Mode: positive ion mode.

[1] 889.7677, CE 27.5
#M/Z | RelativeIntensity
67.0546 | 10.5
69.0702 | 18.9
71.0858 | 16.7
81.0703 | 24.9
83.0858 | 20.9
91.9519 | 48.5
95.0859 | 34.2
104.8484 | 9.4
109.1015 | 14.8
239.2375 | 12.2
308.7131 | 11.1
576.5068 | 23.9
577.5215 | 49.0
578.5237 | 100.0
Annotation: Best ion formula, uncertain: C55H102NO7+. The selected precursor is its M+1 isotope peak. Estimated probability 0.88. tR 1194 s.

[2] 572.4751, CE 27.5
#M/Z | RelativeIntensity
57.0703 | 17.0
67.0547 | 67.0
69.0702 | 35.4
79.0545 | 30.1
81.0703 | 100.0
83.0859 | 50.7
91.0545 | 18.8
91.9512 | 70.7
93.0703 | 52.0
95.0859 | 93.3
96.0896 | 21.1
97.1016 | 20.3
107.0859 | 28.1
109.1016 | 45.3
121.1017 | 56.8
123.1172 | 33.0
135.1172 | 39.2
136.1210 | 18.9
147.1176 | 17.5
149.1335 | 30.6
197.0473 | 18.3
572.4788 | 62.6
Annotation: Small ions: 149.1335 C11H17+, 147.1176 C11H15+, 135.1172 C10H15+, 123.1172 C9H15+, 121.1017 C9H13+, 109.1016 C8H13+, 107.0859 C8H11+, 97.1016 C7H13+, 95.0859 C7H11+, 93.0703 C7H9+, 91.0545 C7H7+, 83.0859 C6H11+, 81.0703 C6H9+, 79.0545 C6H7+, 69.0702 C5H9+, 67.0547 C5H7+, 57.0703 C4H9+. Possible markers: 91.0545 (benzyl or tropylium). Formula: undetermined. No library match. tR 1193 s.

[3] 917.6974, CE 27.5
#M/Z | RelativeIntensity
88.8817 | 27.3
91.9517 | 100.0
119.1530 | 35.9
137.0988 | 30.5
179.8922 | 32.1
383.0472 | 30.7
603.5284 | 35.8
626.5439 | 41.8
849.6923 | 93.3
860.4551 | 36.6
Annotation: The ion is C57H98KO6+. Another ion of the same compound would help confirm this. Some main peaks are unassigned, so the spectrum may be mixed. tR 1196 s.

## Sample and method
Organism or sample type: Mus musculus
Mass spectrometer: Thermo Q Exactive Orbitrap
Study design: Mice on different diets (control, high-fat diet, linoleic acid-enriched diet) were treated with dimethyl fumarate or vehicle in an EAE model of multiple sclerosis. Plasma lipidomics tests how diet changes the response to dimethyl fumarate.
Run details: medium: control diet; material: blood plasma; treatment: vehicle; chromatography: Reversed phase; Thermo Acclaim C30 (150 x 2.1mm,3um); sample source: Plasma
Data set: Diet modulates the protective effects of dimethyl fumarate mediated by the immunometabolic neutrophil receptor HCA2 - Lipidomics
